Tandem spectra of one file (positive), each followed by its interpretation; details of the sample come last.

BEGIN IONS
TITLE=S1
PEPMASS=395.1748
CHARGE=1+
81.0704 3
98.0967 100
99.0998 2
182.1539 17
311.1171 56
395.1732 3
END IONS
Fragments with one fitting formula: 98.0967 C6H12N+. No formula scored well. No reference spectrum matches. Retention time: 9.8 min.

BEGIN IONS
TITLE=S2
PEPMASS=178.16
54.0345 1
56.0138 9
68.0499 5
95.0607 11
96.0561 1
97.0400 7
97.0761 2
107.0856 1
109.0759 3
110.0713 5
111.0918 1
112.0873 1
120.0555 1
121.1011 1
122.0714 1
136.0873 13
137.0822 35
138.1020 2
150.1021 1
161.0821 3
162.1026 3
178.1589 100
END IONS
Fragments with one fitting formula: 68.0499 C4H6N+. No formula scored well. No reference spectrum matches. Retention time: 9.7 min.

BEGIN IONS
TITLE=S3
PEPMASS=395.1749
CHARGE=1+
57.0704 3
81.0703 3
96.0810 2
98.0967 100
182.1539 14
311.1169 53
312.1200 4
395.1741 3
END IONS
Fragments with one fitting formula: 98.0967 C6H12N+. No formula scored well. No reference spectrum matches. Retention time: 9.7 min.

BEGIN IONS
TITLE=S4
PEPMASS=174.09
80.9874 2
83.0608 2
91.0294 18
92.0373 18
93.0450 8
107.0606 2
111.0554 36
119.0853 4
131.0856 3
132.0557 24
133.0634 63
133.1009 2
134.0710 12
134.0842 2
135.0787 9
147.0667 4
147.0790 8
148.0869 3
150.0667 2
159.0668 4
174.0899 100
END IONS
Fragments with one fitting formula: 159.0668 C8H7N4+, 147.0667 C7H7N4+, 134.0710 C7H8N3+, 132.0557 C7H6N3+, 119.0853 C9H11+. No formula scored well. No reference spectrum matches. Retention time: 9.8 min.

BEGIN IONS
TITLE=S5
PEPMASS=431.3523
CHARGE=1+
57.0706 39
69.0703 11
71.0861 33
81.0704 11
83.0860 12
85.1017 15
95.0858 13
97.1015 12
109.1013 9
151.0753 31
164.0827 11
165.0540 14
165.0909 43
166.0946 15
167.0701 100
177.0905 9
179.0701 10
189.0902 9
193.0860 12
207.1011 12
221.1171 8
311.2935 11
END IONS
Fragments with one fitting formula: 109.1013 C8H13+, 97.1015 C7H13+, 95.0858 C7H11+, 85.1017 C6H13+, 83.0860 C6H11+, 81.0704 C6H9+, 71.0861 C5H11+, 69.0703 C5H9+, 57.0706 C4H9+. No formula scored well. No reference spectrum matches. Retention time: 9.7 min.

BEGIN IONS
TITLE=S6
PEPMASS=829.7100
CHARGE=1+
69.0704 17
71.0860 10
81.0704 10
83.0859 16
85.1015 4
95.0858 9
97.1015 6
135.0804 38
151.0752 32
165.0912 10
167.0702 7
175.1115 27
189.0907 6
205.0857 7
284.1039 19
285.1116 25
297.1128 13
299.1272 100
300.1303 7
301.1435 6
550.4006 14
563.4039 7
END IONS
Fragments with one fitting formula: 135.0804 C9H11O+, 97.1015 C7H13+, 95.0858 C7H11+, 83.0859 C6H11+, 81.0704 C6H9+, 71.0860 C5H11+, 69.0704 C5H9+. No formula scored well. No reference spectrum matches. Retention time: 9.7 min.

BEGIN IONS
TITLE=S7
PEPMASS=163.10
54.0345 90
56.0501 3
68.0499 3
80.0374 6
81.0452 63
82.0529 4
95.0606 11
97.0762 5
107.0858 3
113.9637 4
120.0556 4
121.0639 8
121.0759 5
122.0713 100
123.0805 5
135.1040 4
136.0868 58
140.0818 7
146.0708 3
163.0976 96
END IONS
Fragments with one fitting formula: 95.0606 C5H7N2+, 81.0452 C4H5N2+, 54.0345 C3H4N+. No formula scored well. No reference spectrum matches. Retention time: 9.8 min.

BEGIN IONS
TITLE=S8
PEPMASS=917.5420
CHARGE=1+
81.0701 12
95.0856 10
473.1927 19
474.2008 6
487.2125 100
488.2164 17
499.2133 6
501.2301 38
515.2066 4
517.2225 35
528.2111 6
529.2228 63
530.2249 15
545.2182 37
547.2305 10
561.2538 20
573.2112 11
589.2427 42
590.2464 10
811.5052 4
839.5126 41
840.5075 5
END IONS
Fragments with one fitting formula: 95.0856 C7H11+, 81.0701 C6H9+. No formula scored well. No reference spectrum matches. Retention time: 9.7 min.

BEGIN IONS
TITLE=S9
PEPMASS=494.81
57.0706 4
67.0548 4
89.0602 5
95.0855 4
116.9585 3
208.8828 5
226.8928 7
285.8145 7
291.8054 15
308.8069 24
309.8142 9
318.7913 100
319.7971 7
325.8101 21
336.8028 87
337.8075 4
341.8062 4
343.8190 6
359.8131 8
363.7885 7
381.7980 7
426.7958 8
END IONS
Likely inorganic or metal-containing ion. Retention time: 9.8 min.

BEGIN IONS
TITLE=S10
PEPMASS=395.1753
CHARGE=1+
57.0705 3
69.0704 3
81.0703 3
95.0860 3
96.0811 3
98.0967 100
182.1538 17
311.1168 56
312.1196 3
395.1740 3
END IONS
Fragments with one fitting formula: 98.0967 C6H12N+. No formula scored well. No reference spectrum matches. Retention time: 9.7 min.

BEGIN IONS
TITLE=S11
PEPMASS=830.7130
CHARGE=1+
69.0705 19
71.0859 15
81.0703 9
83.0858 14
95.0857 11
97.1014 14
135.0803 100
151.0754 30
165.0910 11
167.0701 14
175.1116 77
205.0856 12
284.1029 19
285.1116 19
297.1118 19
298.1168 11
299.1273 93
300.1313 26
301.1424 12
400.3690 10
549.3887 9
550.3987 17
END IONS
Ion formula probably C56H93O4+. What was isolated is the M+1 isotope of that ion. Retention time: 9.7 min.

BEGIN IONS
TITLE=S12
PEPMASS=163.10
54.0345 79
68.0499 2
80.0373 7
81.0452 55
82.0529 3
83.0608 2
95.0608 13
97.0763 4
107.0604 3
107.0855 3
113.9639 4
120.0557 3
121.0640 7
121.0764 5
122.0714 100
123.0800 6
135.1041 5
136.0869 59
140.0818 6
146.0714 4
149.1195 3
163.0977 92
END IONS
Fragments with one fitting formula: 121.0764 C7H9N2+, 95.0608 C5H7N2+, 81.0452 C4H5N2+, 54.0345 C3H4N+. No formula scored well. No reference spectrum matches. Retention time: 9.7 min.

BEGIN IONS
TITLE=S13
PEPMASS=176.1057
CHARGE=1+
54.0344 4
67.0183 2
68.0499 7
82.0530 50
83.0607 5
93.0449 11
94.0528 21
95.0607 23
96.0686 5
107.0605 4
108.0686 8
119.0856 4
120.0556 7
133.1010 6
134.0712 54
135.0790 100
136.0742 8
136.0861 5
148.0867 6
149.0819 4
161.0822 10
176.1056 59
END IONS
Fragments with one fitting formula: 161.0822 C8H9N4+, 148.0867 C8H10N3+, 134.0712 C7H8N3+, 133.1010 C10H13+, 120.0556 C6H6N3+, 68.0499 C4H6N+. No formula scored well. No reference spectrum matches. Retention time: 9.7 min.

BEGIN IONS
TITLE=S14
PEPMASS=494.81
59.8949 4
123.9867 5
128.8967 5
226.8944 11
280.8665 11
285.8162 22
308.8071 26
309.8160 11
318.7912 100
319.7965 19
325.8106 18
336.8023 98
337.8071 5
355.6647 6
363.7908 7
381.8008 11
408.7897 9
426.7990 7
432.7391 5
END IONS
Likely inorganic or metal-containing ion. Retention time: 9.7 min.

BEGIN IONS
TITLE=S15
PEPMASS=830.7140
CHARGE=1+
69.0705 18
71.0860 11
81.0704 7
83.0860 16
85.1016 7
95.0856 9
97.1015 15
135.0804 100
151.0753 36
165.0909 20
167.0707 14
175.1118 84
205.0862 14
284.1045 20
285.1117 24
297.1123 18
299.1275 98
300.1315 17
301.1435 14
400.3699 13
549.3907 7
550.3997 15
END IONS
Fragments with one fitting formula: 135.0804 C9H11O+, 97.1015 C7H13+, 95.0856 C7H11+, 85.1016 C6H13+, 83.0860 C6H11+, 81.0704 C6H9+, 71.0860 C5H11+, 69.0705 C5H9+. No formula scored well. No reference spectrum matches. Retention time: 9.7 min.

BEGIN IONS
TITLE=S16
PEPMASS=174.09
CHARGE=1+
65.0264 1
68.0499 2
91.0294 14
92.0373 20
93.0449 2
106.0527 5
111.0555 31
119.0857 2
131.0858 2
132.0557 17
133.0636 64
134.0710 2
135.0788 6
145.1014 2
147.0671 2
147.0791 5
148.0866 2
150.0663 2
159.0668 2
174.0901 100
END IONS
Fragments with one fitting formula: 132.0557 C7H6N3+. No formula scored well. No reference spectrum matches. Retention time: 9.7 min.

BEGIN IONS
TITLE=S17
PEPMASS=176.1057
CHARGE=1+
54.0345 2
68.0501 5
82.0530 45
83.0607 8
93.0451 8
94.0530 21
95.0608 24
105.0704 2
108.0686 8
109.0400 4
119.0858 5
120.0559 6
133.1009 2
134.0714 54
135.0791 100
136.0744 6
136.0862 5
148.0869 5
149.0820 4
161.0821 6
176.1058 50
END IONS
Fragments with one fitting formula: 148.0869 C8H10N3+, 134.0714 C7H8N3+, 120.0559 C6H6N3+, 119.0858 C9H11+, 68.0501 C4H6N+. No formula scored well. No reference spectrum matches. Retention time: 9.8 min.

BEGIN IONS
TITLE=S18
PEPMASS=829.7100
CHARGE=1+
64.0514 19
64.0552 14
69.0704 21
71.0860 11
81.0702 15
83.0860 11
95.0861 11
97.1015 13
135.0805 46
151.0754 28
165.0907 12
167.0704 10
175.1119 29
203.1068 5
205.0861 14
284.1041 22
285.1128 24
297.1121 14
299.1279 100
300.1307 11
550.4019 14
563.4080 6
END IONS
Fragments with one fitting formula: 135.0805 C9H11O+, 97.1015 C7H13+, 95.0861 C7H11+, 83.0860 C6H11+, 81.0702 C6H9+, 71.0860 C5H11+, 69.0704 C5H9+. No formula scored well. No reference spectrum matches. Retention time: 9.7 min.

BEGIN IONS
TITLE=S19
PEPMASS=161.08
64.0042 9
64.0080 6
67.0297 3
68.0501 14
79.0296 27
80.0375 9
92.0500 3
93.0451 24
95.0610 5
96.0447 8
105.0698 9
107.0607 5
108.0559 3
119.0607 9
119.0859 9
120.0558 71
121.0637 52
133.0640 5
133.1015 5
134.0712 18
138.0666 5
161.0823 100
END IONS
Fragments with one fitting formula: 107.0607 C6H7N2+, 96.0447 C5H6NO+, 95.0610 C5H7N2+, 93.0451 C5H5N2+, 79.0296 C4H3N2+, 68.0501 C4H6N+. No formula scored well. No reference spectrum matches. Retention time: 9.7 min.

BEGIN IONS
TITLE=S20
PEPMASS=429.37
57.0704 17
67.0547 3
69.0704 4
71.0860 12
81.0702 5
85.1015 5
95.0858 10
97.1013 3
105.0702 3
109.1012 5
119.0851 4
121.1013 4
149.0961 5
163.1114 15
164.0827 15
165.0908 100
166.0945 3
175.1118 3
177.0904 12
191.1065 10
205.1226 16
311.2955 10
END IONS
Fragments with one fitting formula: 109.1012 C8H13+, 95.0858 C7H11+, 81.0702 C6H9+, 71.0860 C5H11+, 57.0704 C4H9+. No formula scored well. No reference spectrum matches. Retention time: 9.8 min.

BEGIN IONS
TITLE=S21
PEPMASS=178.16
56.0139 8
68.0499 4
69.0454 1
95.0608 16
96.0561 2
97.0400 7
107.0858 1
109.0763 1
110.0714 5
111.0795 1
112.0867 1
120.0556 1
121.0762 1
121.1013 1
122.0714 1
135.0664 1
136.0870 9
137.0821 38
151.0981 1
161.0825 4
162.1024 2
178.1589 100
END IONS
Fragments with one fitting formula: 68.0499 C4H6N+. No formula scored well. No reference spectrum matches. Retention time: 9.8 min.

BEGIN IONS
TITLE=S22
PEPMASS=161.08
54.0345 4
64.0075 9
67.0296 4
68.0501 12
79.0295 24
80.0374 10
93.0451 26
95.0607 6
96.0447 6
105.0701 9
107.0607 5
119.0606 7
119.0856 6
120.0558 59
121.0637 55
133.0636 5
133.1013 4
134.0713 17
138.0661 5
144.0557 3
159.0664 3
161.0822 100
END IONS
Fragments with one fitting formula: 107.0607 C6H7N2+, 96.0447 C5H6NO+, 95.0607 C5H7N2+, 93.0451 C5H5N2+, 79.0295 C4H3N2+, 68.0501 C4H6N+, 67.0296 C3H3N2+, 54.0345 C3H4N+. No formula scored well. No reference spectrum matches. Retention time: 9.7 min.

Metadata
Sample origin: Euphorbiaceae
MS platform: Q-Exactive Plus
Preparation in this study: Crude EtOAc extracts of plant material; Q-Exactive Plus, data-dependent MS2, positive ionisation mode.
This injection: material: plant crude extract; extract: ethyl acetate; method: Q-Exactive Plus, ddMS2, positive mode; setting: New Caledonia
Project: New Caledonian Euphorbiaceae part1
Repository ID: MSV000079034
